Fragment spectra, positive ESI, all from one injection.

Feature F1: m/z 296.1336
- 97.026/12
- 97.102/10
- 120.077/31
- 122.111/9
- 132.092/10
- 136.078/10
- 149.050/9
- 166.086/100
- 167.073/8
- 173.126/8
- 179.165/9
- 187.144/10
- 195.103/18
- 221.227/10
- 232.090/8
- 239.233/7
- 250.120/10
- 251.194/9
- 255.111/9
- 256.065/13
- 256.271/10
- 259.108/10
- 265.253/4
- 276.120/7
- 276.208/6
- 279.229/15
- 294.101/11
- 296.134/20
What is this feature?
C15H22NO3S+; most likely C15H21NO3S as [M+H]+. No structure assigned. This scan alone may not settle the call. It comes off at 117 s.
Peak formulas, by exact mass: 296.134: precursor | 167.073: C6H15O3S+ | 166.086: C9H12NO2+ | 136.078: C5H14NOS+ | 97.102: C7H13+
Possible structures for C15H21NO3S [M+H]+ (probability): 22% 2-(5-methylsulfanylpentanoylamino)-3-phenylpropanoic acid, CSCCCCC(=O)NC(Cc1ccccc1)C(=O)O | 78% none of these

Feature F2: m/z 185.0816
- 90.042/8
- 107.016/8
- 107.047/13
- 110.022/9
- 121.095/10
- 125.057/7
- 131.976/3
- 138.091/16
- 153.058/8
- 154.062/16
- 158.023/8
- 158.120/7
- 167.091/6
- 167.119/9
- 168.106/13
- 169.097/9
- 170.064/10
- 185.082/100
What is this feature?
The ion is C9H13O4+. This scan alone may not settle the call. It comes off at 125 s.

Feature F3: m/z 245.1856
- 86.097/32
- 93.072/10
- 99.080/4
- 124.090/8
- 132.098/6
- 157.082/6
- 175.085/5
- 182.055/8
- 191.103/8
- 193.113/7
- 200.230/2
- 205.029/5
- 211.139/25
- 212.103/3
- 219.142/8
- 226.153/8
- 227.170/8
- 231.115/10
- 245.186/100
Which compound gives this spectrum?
The ion is C12H25N2O3+. This scan alone may not settle the call. It comes off at 132 s.

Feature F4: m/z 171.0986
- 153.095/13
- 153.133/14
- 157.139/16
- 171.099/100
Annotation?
Tentative composition C7H16NaO3+. This scan alone may not settle the call. It comes off at 122 s.

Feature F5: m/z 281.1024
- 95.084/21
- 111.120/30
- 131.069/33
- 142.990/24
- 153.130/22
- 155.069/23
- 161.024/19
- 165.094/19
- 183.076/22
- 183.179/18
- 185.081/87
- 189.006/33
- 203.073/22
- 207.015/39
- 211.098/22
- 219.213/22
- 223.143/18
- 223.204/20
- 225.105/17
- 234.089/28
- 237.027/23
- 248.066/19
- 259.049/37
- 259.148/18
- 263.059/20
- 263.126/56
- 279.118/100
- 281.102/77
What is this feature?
Tentative composition C14H17O6+. This scan alone may not settle the call. Much of the strong signal is not assigned to this ion. It comes off at 137 s.

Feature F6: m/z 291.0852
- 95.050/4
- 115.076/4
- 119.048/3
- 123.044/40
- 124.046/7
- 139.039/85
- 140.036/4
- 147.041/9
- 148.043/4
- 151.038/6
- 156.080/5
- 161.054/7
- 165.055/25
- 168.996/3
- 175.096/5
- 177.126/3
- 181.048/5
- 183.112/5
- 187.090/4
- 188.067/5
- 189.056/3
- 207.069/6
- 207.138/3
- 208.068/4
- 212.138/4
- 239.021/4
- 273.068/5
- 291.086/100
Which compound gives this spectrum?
The ion is C15H15O6+. This scan alone may not settle the call. It comes off at 118 s.
Peak formulas, by exact mass: 291.086: precursor | 165.055: C9H9O3+ | 151.038: C8H7O3+ | 139.039: C7H7O3+ | 123.044: C7H7O2+ | 95.050: C6H7O+
Possible structures for C15H14O6 [M+H]+ (probability): 23% epicatechin, Oc1cc(O)c2c(c1)OC(c1ccc(O)c(O)c1)C(O)C2 | 6% 2-(2,3-dihydroxyphenyl)-3,4-dihydro-2H-chromene-3,5,7-triol, Oc1cc(O)c2c(c1)OC(c1cccc(O)c1O)C(O)C2 | 4% 3`,4,4`,5,7-Pentahydroxyflavan, Oc1cc(O)c2c(c1)OC(c1ccc(O)c(O)c1)CC2O | 67% none of these

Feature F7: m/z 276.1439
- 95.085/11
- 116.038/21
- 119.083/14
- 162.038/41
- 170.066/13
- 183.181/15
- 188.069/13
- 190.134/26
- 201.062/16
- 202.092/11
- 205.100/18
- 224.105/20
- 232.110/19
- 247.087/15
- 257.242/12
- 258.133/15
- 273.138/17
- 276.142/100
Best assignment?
Tentative composition C12H22NO6+. This spectrum alone may not be enough to confirm it. Much of the strong signal is not assigned to this ion. It comes off at 119 s.

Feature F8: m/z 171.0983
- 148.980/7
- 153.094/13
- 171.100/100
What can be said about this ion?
Tentative composition C7H16NaO3+. This scan alone may not settle the call. It comes off at 121 s.

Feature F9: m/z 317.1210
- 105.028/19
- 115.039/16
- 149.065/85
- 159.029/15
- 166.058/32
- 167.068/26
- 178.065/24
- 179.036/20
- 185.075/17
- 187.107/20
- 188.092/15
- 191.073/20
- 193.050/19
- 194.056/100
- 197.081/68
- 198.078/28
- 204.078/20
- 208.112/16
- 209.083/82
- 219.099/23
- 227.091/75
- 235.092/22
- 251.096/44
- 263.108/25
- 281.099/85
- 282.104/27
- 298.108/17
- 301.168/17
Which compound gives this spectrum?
Tentative composition C14H21O8+. This scan alone may not settle the call. Much of the strong signal is not assigned to this ion. It comes off at 131 s.

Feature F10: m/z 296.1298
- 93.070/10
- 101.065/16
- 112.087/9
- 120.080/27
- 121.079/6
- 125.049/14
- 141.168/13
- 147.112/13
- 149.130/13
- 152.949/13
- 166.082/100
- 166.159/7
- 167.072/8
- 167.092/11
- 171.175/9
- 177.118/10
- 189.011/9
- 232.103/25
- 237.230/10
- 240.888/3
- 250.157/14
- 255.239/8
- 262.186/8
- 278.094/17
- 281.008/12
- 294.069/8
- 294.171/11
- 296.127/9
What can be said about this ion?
Tentative composition C15H22NO3S+. This scan alone may not settle the call. It comes off at 115 s.

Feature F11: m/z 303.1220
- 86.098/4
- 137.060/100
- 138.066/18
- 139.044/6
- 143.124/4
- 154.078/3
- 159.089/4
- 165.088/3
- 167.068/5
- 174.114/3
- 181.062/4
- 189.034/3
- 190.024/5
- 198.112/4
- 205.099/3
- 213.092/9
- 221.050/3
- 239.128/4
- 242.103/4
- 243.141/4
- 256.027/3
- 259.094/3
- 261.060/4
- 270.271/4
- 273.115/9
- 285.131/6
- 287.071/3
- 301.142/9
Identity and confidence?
C17H19O5+; most likely C17H18O5 as [M+H]+. No structure assigned. It comes off at 128 s.
Peak formulas, by exact mass: 213.092: C14H13O2+ (loss of C3H6O3) | 137.060: C8H9O2+

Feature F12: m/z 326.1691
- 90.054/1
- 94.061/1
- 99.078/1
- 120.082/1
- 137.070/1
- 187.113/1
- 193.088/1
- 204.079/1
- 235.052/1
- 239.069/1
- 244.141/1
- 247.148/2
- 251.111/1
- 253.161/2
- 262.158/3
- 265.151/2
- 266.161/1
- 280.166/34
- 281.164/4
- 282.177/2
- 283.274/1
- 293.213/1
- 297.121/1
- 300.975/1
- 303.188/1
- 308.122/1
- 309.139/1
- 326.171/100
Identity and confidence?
Precursor loses CH2O2 to 280.166. Candidate ion formulas, none certain: C15H24N3O5+, score 0.32. It comes off at 126 s.

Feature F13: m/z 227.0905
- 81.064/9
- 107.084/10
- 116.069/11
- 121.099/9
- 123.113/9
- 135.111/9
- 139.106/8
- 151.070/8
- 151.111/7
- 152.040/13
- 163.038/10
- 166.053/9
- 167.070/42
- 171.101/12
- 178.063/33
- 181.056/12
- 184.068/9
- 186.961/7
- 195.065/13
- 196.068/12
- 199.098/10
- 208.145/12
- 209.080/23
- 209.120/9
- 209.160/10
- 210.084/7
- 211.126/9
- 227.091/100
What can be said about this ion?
C11H15O5+; most likely C11H14O5 as [M+H]+. No structure assigned. It comes off at 136 s.

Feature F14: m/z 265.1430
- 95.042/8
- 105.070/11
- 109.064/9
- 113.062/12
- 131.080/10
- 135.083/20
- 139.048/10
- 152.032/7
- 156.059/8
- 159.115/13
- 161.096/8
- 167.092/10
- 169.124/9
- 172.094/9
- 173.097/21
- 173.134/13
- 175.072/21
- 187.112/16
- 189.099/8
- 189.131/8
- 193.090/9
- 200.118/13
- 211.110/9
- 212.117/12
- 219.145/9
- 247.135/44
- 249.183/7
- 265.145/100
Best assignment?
C15H21O4+; most likely C15H20O4 as [M+H]+. No structure assigned. It comes off at 125 s.

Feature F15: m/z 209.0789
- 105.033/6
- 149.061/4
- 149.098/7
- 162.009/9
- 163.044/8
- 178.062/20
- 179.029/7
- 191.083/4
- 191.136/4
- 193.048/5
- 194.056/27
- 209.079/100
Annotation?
The ion is C11H13O4+. This scan alone may not settle the call. It comes off at 136 s.
Peak formulas, by exact mass: 209.079: precursor | 105.033: C7H5O+
Possible structures for C11H12O4 [M+H]+ (probability): 5% 6,7-dimethoxy-2-methyl-1-benzofuran-4-ol, COc1cc(O)c2cc(C)oc2c1OC | 4% 4,6-dimethoxy-5-methyl-1-benzofuran-3-one, COc1cc2c(c(OC)c1C)C(=O)CO2 | 4% 5,6-dimethoxy-7-methyl-3H-1-benzofuran-2-one, COc1cc2c(c(C)c1OC)OC(=O)C2 | 3% 4,6-dimethoxy-2-methyl-1-benzofuran-3-one, COc1cc(OC)c2c(c1)OC(C)C2=O | 84% none of these

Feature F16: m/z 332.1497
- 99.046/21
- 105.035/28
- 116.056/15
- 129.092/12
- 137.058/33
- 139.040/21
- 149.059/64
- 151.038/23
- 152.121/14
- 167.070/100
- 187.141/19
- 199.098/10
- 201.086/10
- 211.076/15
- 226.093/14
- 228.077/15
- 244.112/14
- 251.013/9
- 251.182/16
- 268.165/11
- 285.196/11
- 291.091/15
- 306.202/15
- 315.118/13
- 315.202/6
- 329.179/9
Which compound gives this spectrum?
Tentative composition C18H22NO5+. It comes off at 117 s.
Peak formulas, by exact mass: 211.076: C14H11O2+ | 167.070: C9H11O3+ | 151.038: C8H7O3+ | 149.059: C9H9O2+ | 139.040: C7H7O3+ | 129.092: C7H13O2+

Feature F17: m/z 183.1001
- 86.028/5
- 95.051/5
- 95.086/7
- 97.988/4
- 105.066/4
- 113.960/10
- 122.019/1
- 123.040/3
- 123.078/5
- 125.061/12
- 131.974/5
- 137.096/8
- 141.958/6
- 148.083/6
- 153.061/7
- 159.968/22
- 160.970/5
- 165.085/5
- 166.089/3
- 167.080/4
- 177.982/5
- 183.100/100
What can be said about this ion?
The ion is C10H15O3+. This scan alone may not settle the call. It comes off at 116 s.

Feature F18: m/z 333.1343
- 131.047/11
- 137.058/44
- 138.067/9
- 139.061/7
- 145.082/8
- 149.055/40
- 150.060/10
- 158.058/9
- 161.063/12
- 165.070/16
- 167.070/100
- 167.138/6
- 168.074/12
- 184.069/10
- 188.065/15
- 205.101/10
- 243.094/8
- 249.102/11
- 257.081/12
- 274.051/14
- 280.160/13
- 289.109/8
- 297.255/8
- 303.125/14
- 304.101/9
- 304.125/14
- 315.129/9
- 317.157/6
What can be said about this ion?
The ion is C18H21O6+. This scan alone may not settle the call. Much of the strong signal is not assigned to this ion. It comes off at 128 s.

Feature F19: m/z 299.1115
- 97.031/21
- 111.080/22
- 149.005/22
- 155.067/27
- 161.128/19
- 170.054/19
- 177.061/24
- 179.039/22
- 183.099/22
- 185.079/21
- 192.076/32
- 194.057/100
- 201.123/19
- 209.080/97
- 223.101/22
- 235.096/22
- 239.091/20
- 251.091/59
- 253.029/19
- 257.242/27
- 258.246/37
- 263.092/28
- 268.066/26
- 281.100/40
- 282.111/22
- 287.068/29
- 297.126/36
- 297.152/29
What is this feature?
Tentative composition C14H19O7+. Much of the strong signal is not assigned to this ion. It comes off at 136 s.

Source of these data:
Organism or sample type: Homo sapiens
Instrument: maXis
Preparation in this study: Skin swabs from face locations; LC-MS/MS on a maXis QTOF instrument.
Sample: time: day 1, 8 hours after first use; treatment: Colgate facial cleanser; material: facial skin swab
Data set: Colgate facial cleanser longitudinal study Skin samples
Tags: Facial cleanser, skin, temporal
MassIVE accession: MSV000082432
